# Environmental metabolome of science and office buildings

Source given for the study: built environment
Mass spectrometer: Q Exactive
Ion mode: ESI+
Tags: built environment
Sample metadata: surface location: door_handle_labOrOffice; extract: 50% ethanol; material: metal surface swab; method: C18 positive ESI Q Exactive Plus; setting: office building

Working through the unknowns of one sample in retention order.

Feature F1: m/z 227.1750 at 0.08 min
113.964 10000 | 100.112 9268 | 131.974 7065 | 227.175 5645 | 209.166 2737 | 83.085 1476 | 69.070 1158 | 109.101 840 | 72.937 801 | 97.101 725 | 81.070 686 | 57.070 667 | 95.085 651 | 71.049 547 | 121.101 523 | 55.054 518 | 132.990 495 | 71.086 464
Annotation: Ion formula probably C12H23N2O2+. The call may need more than this one scan.

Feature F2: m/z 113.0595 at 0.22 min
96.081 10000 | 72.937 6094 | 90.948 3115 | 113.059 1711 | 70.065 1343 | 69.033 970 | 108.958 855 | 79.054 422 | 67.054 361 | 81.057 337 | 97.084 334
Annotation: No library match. No formula scored well. Fragments with one fitting formula: 69.033 C4H5O+.

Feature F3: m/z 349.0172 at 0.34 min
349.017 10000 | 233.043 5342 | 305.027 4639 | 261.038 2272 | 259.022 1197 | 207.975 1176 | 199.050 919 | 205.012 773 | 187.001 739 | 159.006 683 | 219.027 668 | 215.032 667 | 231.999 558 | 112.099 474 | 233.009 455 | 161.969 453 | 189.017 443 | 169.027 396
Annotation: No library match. Candidate ion formulas, none certain: C9H10N4O9P+ (score 0.11, explains 90%). Precursor loses CO2 to 305.027.
